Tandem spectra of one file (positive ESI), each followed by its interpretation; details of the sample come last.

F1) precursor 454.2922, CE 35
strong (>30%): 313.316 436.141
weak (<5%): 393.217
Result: Ion formula probably C21H45NO7P+. This scan alone may not settle the call. Much of the strong signal is not assigned to this ion. Retention time: 41.4 min.

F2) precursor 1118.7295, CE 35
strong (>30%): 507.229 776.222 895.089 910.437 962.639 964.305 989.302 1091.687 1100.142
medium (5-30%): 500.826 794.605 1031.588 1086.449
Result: Ion formula probably C60H96N9O11+. Another ion of the same compound would help confirm this. Much of the strong signal is not assigned to this ion. Retention time: 41.4 min.

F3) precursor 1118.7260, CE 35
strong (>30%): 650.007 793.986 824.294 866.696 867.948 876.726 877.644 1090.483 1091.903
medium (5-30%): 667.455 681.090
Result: Ion formula probably C60H96N9O11+. Another ion of the same compound would help confirm this. Much of the strong signal is not assigned to this ion. Retention time: 41.4 min.

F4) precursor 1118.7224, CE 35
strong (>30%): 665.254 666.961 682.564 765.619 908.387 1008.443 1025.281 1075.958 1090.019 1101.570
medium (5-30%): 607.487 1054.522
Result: Ion formula probably C60H96N9O11+. Another ion of the same compound would help confirm this. Much of the strong signal is not assigned to this ion. Retention time: 41.5 min.

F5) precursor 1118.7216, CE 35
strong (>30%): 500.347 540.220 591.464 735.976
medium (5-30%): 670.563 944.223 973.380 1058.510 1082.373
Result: Ion formula probably C60H96N9O11+. Another ion of the same compound would help confirm this. Much of the strong signal is not assigned to this ion. Retention time: 41.5 min.

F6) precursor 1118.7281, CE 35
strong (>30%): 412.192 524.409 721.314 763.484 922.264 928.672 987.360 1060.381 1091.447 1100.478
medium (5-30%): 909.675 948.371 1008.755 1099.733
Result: Ion formula probably C60H96N9O11+. Another ion of the same compound would help confirm this. Much of the strong signal is not assigned to this ion. Retention time: 41.5 min.

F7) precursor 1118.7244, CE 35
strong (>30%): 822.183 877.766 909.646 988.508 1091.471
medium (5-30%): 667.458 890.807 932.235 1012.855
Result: Ion formula probably C60H96N9O11+. Another ion of the same compound would help confirm this. Much of the strong signal is not assigned to this ion. Retention time: 41.6 min.

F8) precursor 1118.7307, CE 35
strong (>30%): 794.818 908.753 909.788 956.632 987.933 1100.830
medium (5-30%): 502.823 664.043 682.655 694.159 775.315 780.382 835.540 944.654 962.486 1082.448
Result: Ion formula probably C60H96N9O11+. Another ion of the same compound would help confirm this. Much of the strong signal is not assigned to this ion. Retention time: 41.6 min.

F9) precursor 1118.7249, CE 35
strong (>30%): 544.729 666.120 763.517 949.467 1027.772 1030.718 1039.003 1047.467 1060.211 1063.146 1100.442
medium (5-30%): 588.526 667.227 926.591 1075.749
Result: Ion formula probably C60H96N9O11+. Another ion of the same compound would help confirm this. Much of the strong signal is not assigned to this ion. Retention time: 41.6 min.

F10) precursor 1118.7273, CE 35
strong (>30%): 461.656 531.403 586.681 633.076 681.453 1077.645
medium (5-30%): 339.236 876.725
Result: Ion formula probably C60H96N9O11+. Another ion of the same compound would help confirm this. Much of the strong signal is not assigned to this ion. Retention time: 41.7 min.

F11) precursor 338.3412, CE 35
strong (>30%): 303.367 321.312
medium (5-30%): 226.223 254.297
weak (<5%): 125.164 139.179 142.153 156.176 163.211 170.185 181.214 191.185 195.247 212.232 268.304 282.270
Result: Ion formula probably C22H44NO+. This spectrum alone may not be enough to confirm it. Retention time: 41.7 min.

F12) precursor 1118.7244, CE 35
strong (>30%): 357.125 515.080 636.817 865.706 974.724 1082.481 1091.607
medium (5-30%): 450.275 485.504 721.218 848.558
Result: Ion formula probably C60H96N9O11+. Another ion of the same compound would help confirm this. Estimated probability 0.67. Retention time: 41.7 min.

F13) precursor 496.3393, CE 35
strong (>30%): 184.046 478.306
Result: Ion formula probably C24H51NO7P+. This scan alone may not settle the call. Estimated probability 0.70. Retention time: 41.8 min.

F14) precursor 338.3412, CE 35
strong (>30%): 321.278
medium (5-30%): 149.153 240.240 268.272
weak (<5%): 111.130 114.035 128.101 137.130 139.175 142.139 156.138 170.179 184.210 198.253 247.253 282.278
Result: Ion formula probably C22H44NO+. This scan alone may not settle the call. Much of the strong signal is not assigned to this ion. Retention time: 41.8 min.

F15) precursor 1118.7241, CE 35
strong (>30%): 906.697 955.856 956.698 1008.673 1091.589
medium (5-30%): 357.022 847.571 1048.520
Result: Ion formula probably C60H96N9O11+. Another ion of the same compound would help confirm this. Retention time: 41.8 min.

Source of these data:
Organism listed for the study: Brassica oleracea var. capitata
Instrument: LTQ-FT (Thermo Fisher Scientific)
Sample metadata: tissue: leaf; organism: Brassica oleracea var. capitata; cultivar: Teruyoshi
Title: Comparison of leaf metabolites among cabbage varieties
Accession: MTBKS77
